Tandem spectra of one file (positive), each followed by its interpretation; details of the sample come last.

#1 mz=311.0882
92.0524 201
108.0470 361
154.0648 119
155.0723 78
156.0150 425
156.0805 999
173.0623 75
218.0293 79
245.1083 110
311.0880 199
Ranked ion formulas (unconfirmed): C14H19N2O2S2+ 0.29. It comes off at 232 s.

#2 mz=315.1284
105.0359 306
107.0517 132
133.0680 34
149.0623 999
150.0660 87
Ranked ion formulas (unconfirmed): C16H19N4OS+ 0.43. It comes off at 218 s.

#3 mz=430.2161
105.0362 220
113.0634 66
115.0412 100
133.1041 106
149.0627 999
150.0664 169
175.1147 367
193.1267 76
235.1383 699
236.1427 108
Ranked ion formulas (unconfirmed): C23H32N3O3S+ 0.31. It comes off at 286 s.

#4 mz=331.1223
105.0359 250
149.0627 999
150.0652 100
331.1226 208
Ranked ion formulas (unconfirmed): C16H19N4O2S+ 0.62. The first would be C16H18N4O2S as [M+H]+. It comes off at 286 s.

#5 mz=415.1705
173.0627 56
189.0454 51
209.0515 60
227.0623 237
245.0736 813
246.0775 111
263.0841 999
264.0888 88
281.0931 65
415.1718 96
Ranked ion formulas (unconfirmed): C22H27N2O4S+ 0.34. It comes off at 212 s.

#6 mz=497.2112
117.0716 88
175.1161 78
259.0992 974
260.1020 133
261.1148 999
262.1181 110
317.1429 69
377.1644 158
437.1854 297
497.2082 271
Ranked ion formulas (unconfirmed): C27H33N2O5S+ 0.12. It comes off at 286 s.

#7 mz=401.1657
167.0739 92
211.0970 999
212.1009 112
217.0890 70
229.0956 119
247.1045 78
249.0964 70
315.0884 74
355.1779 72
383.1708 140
Ranked ion formulas (unconfirmed): C20H25N4O3S+ 0.11. It comes off at 211 s.

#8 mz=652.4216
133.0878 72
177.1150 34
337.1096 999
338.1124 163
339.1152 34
Ranked ion formulas (unconfirmed): C39H58NO7+ 0.22. It comes off at 209 s.

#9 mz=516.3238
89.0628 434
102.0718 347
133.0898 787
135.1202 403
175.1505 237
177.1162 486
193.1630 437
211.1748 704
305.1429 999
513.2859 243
Tentative composition C26H46NO9+. This scan alone may not settle the call. It comes off at 237 s.

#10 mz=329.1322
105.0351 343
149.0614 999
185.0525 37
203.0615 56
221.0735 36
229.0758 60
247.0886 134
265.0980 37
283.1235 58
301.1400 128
Precursor loses CO to 301.1400. Ranked ion formulas (unconfirmed): C18H21N2O2S+ 0.80. The first would be C18H20N2O2S as [M+H]+. Assuming C18H21N2O2S+: fragment formulas: 301.1400 C17H21N2OS+, 229.0758 C16H9N2+, 149.0614 C9H9O2+, 105.0351 C7H5O+. It comes off at 207 s.

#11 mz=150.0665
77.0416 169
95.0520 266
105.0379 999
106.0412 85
C7H8N3O+; most likely C7H7N3O as [M+H]+. No structure assigned. Some main peaks are unassigned, so the spectrum may be mixed. It comes off at 222 s.

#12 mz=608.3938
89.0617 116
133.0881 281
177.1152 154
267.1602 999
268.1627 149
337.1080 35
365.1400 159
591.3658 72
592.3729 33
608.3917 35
Tentative composition C26H58NO14+. This scan alone may not settle the call. Estimated probability 0.76. It comes off at 204 s.
Fragment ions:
608.3917 precursor
591.3658 C26H55O14+ loss of NH3
267.1602 C15H23O4+
89.0617 C4H9O2+

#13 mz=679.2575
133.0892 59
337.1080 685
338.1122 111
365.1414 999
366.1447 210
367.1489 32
Tentative composition C38H40NaO10+. This ion alone may not settle the call. Estimated probability 0.85. It comes off at 208 s.

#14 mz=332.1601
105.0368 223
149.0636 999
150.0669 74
Tentative composition C17H22N3O4+. This ion alone may not settle the call. Some main peaks are unassigned, so the spectrum may be mixed. It comes off at 258 s.

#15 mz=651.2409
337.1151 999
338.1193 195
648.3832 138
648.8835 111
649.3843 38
Tentative composition C34H36N4NaO8+. Estimated probability 0.64. It comes off at 248 s.

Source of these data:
Species: Homo sapiens
Instrument: maXis
Study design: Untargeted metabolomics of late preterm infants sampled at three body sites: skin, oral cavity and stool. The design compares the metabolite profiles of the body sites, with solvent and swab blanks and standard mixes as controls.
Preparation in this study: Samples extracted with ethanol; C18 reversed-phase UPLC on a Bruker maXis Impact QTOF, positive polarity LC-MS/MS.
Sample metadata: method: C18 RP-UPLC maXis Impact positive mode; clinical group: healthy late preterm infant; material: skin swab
